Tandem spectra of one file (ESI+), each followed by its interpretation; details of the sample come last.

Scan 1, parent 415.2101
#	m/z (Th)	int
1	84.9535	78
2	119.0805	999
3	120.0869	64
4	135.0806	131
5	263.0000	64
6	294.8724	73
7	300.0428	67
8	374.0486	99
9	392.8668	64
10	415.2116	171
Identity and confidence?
Best ion formula, uncertain: C24H31O6+. Some main peaks are unassigned, so the spectrum may be mixed. Elutes at 4.0 min.

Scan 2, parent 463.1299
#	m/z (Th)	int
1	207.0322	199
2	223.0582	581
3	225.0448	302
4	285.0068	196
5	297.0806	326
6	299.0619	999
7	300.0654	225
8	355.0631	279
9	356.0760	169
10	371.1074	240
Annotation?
Best ion formula, uncertain: C23H22F3N2O3S+. Estimated probability 0.54. Elutes at 5.1 min.

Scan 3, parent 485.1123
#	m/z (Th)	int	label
1	95.0422	42	C2H5F2N2+
2	117.0183	55
3	133.0827	42	C7H11F2+
4	179.0598	45
5	223.0567	39
6	278.9905	44
7	297.2603	50
8	299.1344	44
9	311.2225	42
10	485.1131	999	precursor
Annotation?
Best ion formula, uncertain: C23H21F3N2NaO3S+. This ion alone may not settle the call. Estimated probability 0.78. Elutes at 5.1 min.

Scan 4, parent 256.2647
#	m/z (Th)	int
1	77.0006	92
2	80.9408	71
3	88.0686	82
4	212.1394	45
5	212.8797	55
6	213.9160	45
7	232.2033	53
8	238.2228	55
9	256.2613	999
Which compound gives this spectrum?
Best ion formula, uncertain: C16H34NO+. This scan alone may not settle the call. Elutes at 5.2 min.

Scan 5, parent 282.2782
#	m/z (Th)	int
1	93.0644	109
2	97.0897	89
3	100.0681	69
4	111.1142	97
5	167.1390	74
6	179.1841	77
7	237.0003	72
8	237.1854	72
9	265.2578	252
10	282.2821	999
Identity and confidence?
No annotation. Elutes at 5.2 min.

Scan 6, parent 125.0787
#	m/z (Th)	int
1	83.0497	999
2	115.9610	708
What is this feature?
Likely inorganic or metal-containing ion. This scan alone may not settle the call. Estimated probability 0.66. Elutes at 5.3 min.

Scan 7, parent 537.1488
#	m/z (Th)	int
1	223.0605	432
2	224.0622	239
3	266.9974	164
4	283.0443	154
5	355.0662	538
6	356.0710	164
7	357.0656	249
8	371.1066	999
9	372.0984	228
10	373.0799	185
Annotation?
Likely siloxane background ion. Estimated probability 0.95. Elutes at 5.4 min.

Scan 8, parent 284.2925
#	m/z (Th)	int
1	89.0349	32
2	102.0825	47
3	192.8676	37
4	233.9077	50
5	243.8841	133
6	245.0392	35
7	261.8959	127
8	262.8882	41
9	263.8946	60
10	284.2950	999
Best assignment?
Best ion formula, uncertain: C18H38NO+. This scan alone may not settle the call. Elutes at 5.5 min.

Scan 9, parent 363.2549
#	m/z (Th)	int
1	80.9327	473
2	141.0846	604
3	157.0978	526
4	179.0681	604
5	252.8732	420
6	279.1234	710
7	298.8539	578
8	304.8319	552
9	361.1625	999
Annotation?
Ion formula C22H35O4+; adduct and structure open. This scan alone may not settle the call. Some main peaks are unassigned, so the spectrum may be mixed. Elutes at 5.6 min.

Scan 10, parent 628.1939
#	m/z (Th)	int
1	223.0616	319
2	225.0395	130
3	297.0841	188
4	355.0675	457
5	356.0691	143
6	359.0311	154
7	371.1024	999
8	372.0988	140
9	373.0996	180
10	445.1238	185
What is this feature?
Likely siloxane background ion. Estimated probability 0.95. Elutes at 5.8 min.

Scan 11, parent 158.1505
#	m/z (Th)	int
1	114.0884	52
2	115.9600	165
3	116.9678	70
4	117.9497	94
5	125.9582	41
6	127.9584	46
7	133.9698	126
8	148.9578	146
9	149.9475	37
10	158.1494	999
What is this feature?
Likely inorganic or metal-containing ion. This scan alone may not settle the call. Estimated probability 0.70. Elutes at 5.9 min.

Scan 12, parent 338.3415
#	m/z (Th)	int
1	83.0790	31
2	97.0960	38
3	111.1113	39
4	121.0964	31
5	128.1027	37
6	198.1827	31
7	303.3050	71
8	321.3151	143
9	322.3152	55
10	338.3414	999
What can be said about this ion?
Ion formula C22H44NO+; adduct and structure open. This scan alone may not settle the call. Elutes at 5.9 min.

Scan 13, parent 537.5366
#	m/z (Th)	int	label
1	281.2946	351	C18H37N2+
2	282.2789	866	C18H36NO+
3	282.3361	33
4	283.2831	109
5	299.3058	579	C18H39N2O+
6	300.3060	140
7	381.8030	61
8	426.8004	37
9	489.8002	53
10	537.5358	999	precursor
Which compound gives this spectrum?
Best ion formula, uncertain: C34H69N2O2+. This scan alone may not settle the call. Estimated probability 0.75. Elutes at 6.0 min.
Possible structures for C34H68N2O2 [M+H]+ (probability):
  N-[2-(hexadecanoylamino)ethyl]hexadecanamide, CCCCCCCCCCCCCCCC(=O)NCCNC(=O)CCCCCCCCCCCCCCC 16%
  2-hexyl-N-[2-(2-hexyldecanoylamino)ethyl]decanamide, CCCCCCCCC(CCCCCC)C(=O)NCCNC(=O)C(CCCCCC)CCCCCCCC 3%
  something else 81%

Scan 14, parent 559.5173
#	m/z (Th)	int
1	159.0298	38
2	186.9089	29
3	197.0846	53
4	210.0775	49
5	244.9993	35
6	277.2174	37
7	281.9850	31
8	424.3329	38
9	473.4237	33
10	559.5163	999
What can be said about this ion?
Ion formula C34H68N2NaO2+; adduct and structure open. This ion alone may not settle the call. Elutes at 6.0 min.

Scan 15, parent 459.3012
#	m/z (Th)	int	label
1	123.0473	104
2	145.0061	107
3	235.0510	337
4	291.1140	380	C16H20O3P+
5	347.1774	999	C20H28O3P+
6	375.0117	110
7	403.2386	691	C24H36O3P+ loss of C4H8
8	404.2425	263
9	419.0106	104
10	459.2986	541
What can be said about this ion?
Best ion formula, uncertain: C28H44O3P+. Estimated probability 0.66. Elutes at 6.0 min.

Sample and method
Sample origin: Homo sapiens
Instrument: maXis
Study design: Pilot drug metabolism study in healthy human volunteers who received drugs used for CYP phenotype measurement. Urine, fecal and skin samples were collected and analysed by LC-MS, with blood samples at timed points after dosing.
Material: urine
Clinical group: healthy
Title: DrugMetabolism
